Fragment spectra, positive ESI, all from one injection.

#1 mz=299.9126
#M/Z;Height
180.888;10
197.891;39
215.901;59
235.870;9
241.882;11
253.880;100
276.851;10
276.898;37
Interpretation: Reads as inorganic or metal-containing ion. Confidence 0.80. Retention 2.0 min.

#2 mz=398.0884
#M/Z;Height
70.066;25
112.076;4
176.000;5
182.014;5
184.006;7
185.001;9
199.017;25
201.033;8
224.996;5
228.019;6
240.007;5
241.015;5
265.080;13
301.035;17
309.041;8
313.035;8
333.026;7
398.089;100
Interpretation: No formula scored well. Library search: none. Retention 0.8 min.

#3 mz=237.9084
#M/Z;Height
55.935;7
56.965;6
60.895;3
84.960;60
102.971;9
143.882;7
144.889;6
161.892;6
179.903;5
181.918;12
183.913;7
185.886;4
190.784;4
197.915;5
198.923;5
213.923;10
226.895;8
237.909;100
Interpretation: Reads as inorganic or metal-containing ion. Confidence 0.80. Retention 1.7 min.

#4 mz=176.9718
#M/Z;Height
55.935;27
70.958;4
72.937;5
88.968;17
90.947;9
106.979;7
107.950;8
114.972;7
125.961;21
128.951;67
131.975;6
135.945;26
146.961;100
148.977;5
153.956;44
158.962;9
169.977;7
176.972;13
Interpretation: Reads as inorganic or metal-containing ion. Confidence 0.80. Retention 1.2 min.

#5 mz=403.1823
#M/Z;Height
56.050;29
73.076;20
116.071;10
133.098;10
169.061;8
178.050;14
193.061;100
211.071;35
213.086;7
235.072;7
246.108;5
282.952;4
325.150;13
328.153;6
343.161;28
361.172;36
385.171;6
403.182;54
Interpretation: Likely formula C16H26N4O8 ([M+H]+, ion C16H27N4O8+). Confidence 0.87. Retention 1.2 min.
Annotated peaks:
56.050: C3H6N+
73.076: C3H9N2+
116.071: C5H10NO2+
133.098: C5H13N2O2+
169.061: C7H9N2O3+
178.050: C9H8NO3+
193.061: C9H9N2O3+
211.071: C9H11N2O4+ (loss of C7H16N2O4)
246.108: C9H16N3O5+ (loss of C7H11NO3)
325.150: C14H21N4O5+ (loss of C2H6O3)
343.161: C14H23N4O6+ (loss of C2H4O2)
361.172: C14H25N4O7+ (loss of C2H2O)
385.171: C16H25N4O7+ (loss of H2O)
403.182: C16H27N4O8+ precursor
Possible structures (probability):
CC(=O)N(O)CCCNC(=O)CC1(O)CC(=O)N(CCCN(O)C(C)=O)C1=O as [M+H]+, p=0.30
Schizokinen, CC(=O)N(O)CCCNC(=O)CC(O)(CC(=O)NCCCN(O)C(C)=O)C(=O)O as [M+H-H2O]+, p=0.25
other, p=0.45

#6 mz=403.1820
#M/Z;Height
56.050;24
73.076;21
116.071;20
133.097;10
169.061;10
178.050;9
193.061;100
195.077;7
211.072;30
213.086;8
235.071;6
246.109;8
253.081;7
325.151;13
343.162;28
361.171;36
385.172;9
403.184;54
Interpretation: Likely formula C16H26N4O8 ([M+H]+, ion C16H27N4O8+). Confidence 0.89. Retention 0.7 min.
Annotated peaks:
56.050: C3H6N+
73.076: C3H9N2+
116.071: C5H10NO2+
133.097: C5H13N2O2+
169.061: C7H9N2O3+
178.050: C9H8NO3+
193.061: C9H9N2O3+
195.077: C9H11N2O3+
211.072: C9H11N2O4+ (loss of C7H16N2O4)
213.086: C9H13N2O4+ (loss of C7H14N2O4)
246.109: C9H16N3O5+ (loss of C7H11NO3)
253.081: C11H13N2O5+ (loss of C5H14N2O3)
325.151: C14H21N4O5+ (loss of C2H6O3)
343.162: C14H23N4O6+ (loss of C2H4O2)
361.171: C14H25N4O7+ (loss of C2H2O)
385.172: C16H25N4O7+ (loss of H2O)
403.184: C16H27N4O8+ precursor
Possible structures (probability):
CC(=O)N(O)CCCNC(=O)CC1(O)CC(=O)N(CCCN(O)C(C)=O)C1=O as [M+H]+, p=0.30
Schizokinen, CC(=O)N(O)CCCNC(=O)CC(O)(CC(=O)NCCCN(O)C(C)=O)C(=O)O as [M+H-H2O]+, p=0.25
other, p=0.45

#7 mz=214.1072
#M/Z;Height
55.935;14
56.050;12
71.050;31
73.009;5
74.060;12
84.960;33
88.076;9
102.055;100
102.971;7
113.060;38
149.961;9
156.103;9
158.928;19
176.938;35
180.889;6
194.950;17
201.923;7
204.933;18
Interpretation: Ion formula probably C10H16NO4+. This spectrum alone may not be enough to confirm it. Confidence 0.81. Retention 1.3 min.
Annotated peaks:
56.050: C3H6N+ (loss of C7H10O4)
71.050: C4H7O+ (loss of C6H9NO3)
74.060: C3H8NO+ (loss of C7H8O3)
88.076: C4H10NO+ (loss of C6H6O3)
102.055: C4H8NO2+ (loss of C6H8O2)
113.060: C6H9O2+ (loss of C4H7NO2)
156.103: C8H14NO2+ (loss of C2H2O2)
Possible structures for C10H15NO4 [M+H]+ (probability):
3-oxo-C6-homoserine lactone, CCCC(=O)CC(=O)NC1CCOC1=O, p=0.32
O=C(CC=CCCO)NC1CCOC1=O (in silico), p=0.04
other, p=0.64

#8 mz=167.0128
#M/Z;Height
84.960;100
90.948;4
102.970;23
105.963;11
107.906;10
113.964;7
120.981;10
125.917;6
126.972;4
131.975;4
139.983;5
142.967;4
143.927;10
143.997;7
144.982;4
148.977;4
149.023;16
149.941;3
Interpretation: Reads as inorganic or metal-containing ion. Confidence 0.80. Retention 1.2 min.

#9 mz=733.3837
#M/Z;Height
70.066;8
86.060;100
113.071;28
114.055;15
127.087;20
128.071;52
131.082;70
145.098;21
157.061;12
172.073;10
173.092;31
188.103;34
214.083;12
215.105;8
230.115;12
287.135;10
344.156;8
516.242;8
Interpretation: Likely formula C29H52N10O12 ([M+H]+, ion C29H53N10O12+). Confidence 0.86. Retention 1.5 min.
Annotated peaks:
70.066: C4H8N+
86.060: C4H8NO+
113.071: C5H9N2O+
114.055: C5H8NO2+
127.087: C6H11N2O+
128.071: C6H10NO2+
131.082: C5H11N2O2+
145.098: C6H13N2O2+
157.061: C6H9N2O3+
173.092: C7H13N2O3+
188.103: C7H14N3O3+
215.105: C10H11N6+
230.115: C10H12N7+

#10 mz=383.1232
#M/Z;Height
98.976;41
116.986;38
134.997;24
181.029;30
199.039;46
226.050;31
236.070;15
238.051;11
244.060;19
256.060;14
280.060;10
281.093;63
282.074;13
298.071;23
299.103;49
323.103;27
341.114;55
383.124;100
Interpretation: Neutral losses: C2H2O to 341.114, C2H4O2 to 323.103. No formula scored well. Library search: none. Retention 0.6 min.

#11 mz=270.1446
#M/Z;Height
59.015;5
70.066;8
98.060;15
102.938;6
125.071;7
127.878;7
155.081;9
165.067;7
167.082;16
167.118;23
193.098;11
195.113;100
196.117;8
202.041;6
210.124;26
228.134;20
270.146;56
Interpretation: Neutral losses: C2H2O to 228.134, C2H4O2 to 210.124, C2H5NO2 to 195.113. Formula candidates: C12H20N3O4+ 0.64. If right, neutral C12H19N3O4, [M+H]+. Assuming C12H20N3O4+: assigned ions: 228.134 C10H18N3O3+, 210.124 C10H16N3O2+, 195.113 C10H15N2O2+, 193.098 C10H13N2O2+, 167.118 C9H15N2O+, 167.082 C8H11N2O2+, 165.067 C8H9N2O2+, 155.081 C7H11N2O2+, 125.071 C6H9N2O+, 98.060 C5H8NO+, 70.066 C4H8N+. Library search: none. Retention 0.6 min.

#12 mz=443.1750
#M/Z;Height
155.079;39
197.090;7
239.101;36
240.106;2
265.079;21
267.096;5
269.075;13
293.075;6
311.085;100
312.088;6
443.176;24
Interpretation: [M+Na]+ of C16H28N4O9, probably Schizokinen, CC(=O)N(O)CCCNC(=O)CC(O)(CC(=O)NCCCN(O)C(C)=O)C(=O)O. Confidence 0.72. Retention 0.7 min.
Annotated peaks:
155.079: C5H12N2NaO2+
197.090: C7H14N2NaO3+
239.101: C9H16N2NaO4+
267.096: C10H16N2NaO5+ (loss of C6H12N2O4)
269.075: C9H14N2NaO6+ (loss of C7H14N2O3)
443.176: C16H28N4NaO9+ precursor
Possible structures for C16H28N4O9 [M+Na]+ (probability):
Schizokinen, CC(=O)N(O)CCCNC(=O)CC(O)(CC(=O)NCCCN(O)C(C)=O)C(=O)O, p=0.72
CC(CCN(O)C=O)NC(=O)CC(O)(CC(=O)NC(C)CCN(O)C=O)C(=O)O, p=0.06
other, p=0.22

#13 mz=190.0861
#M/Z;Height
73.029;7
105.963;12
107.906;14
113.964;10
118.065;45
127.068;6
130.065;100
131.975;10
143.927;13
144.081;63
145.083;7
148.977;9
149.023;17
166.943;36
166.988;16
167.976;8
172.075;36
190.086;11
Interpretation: Ion formula probably C11H12NO2+. This spectrum alone may not be enough to confirm it. Confidence 0.83. Retention 1.1 min.
Annotated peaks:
73.029: C3H5O2+ (loss of C8H7N)
118.065: C8H8N+ (loss of C3H4O2)
130.065: C9H8N+ (loss of C2H4O2)
144.081: C10H10N+ (loss of CH2O2)
172.075: C11H10NO+ (loss of H2O)
190.086: C11H12NO2+ precursor
Possible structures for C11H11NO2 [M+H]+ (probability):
2-hydroxy-3-(1H-indol-3-yl)propanal, O=CC(O)Cc1c[nH]c2ccccc12, p=0.18
2-hydroxy-3-(1H-indol-2-yl)propanal, O=CC(O)Cc1cc2ccccc2[nH]1, p=0.04
other, p=0.78

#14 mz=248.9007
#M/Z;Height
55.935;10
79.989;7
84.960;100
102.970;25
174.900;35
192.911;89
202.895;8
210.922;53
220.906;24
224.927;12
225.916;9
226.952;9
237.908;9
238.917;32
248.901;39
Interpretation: Reads as inorganic or metal-containing ion. Confidence 0.80. Retention 1.8 min.

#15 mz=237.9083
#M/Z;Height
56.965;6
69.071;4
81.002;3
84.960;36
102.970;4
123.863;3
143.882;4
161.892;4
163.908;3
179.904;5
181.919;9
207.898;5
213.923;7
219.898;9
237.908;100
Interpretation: Reads as inorganic or metal-containing ion. Confidence 0.80. Retention 1.0 min.

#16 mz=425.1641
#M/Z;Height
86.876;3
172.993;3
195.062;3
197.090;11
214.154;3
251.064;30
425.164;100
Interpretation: Likely formula C16H26N4O8 ([M+Na]+, ion C16H26N4NaO8+). Another ion of the same compound would help confirm this. Confidence 0.82. Retention 1.2 min.
Annotated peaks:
195.062: C5H11N2O6+
197.090: C7H14N2NaO3+
214.154: C8H21N3NaO2+
425.164: C16H26N4NaO8+ precursor

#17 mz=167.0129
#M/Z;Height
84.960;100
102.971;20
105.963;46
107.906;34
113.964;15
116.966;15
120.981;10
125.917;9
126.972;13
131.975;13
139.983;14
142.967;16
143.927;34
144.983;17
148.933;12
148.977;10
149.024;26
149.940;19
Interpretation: Reads as inorganic or metal-containing ion. Confidence 0.65. Retention 1.8 min.

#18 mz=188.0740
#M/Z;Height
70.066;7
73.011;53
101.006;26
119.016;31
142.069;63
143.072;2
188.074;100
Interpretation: Tentatively 4-methyl-2-propan-2-yl-5H-1,3-thiazole-4-carboxylic acid, CC(C)C1=NC(C)(C(=O)O)CS1 or a related isomer (C8H13NO2S, [M+H]+). Confidence 0.50. Retention 0.9 min.
Annotated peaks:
70.066: C4H8N+ (loss of C4H6O2S)
73.011: C3H5S+ (loss of C5H9NO2)
101.006: C4H5OS+ (loss of C4H9NO)
119.016: C4H7O2S+ (loss of C4H7N)
142.069: C7H12NS+ (loss of CH2O2)
188.074: C8H14NO2S+ precursor
Possible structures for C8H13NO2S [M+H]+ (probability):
4-methyl-2-propan-2-yl-5H-1,3-thiazole-4-carboxylic acid, CC(C)C1=NC(C)(C(=O)O)CS1, p=0.30
CCCC1=NC(C)(C(=O)O)CS1 (in silico), p=0.03
other, p=0.67

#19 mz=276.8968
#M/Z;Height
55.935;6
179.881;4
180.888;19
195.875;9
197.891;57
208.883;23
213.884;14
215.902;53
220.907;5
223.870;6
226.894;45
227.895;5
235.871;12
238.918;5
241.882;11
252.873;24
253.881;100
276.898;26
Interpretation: Reads as inorganic or metal-containing ion. Confidence 0.80. Retention 1.2 min.

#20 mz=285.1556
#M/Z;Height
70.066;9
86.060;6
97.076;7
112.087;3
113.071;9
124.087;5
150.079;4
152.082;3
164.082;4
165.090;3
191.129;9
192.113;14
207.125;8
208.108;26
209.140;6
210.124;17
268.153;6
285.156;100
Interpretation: Ion formula probably C12H21N4O4+. Confidence 0.71. Retention 0.6 min.
Annotated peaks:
70.066: C4H8N+
86.060: C4H8NO+ (loss of C8H13N3O3)
97.076: C5H9N2+ (loss of C7H12N2O4)
112.087: C5H10N3+ (loss of C7H11NO4)
113.071: C5H9N2O+ (loss of C7H12N2O3)
124.087: C6H10N3+ (loss of C6H11NO4)
150.079: C8H10N2O+•
152.082: C7H10N3O+ (loss of C5H11NO3)
164.082: C8H10N3O+ (loss of C4H11NO3)
165.090: C8H11N3O+•
192.113: C10H14N3O+ (loss of C2H7NO3)
207.125: C10H15N4O+ (loss of C2H6O3)
208.108: C10H14N3O2+ (loss of C2H7NO2)
209.140: C10H17N4O+ (loss of C2H4O3)
210.124: C10H16N3O2+ (loss of C2H5NO2)
268.153: C12H20N4O3+•
285.156: C12H21N4O4+ precursor

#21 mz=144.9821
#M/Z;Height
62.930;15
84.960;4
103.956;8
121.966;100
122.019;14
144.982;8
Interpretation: Reads as inorganic or metal-containing ion. Confidence 0.80. Retention 1.6 min.

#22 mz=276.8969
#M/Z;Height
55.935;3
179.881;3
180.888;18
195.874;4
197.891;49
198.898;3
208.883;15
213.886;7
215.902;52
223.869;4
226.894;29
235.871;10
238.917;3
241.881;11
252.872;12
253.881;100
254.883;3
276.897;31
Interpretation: Reads as inorganic or metal-containing ion. Confidence 0.80. Retention 2.0 min.

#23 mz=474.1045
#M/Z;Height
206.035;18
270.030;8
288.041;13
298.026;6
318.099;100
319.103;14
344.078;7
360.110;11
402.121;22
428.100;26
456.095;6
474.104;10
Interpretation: Reads as metal adduct ion. Confidence 0.58. Retention 0.9 min.

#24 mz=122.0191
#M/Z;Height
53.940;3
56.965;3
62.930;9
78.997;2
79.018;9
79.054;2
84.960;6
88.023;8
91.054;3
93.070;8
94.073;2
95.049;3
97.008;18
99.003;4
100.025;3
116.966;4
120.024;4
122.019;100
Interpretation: No formula scored well. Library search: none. Retention 0.8 min.

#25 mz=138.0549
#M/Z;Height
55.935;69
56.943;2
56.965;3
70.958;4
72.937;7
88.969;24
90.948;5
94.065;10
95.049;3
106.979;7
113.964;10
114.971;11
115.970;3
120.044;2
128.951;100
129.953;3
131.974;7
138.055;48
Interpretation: Ion formula probably C7H8NO2+. Much of the strong signal is not assigned to this ion. Retention 0.7 min.

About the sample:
Instrument: Q Exactive
Study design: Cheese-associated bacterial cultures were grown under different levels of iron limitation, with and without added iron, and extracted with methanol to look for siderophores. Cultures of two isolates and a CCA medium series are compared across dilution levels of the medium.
Run type: standard
Treatment: iron added
Dataset: Cheese culture extracts 20190516
Keywords: cheese, bacteria, siderophore
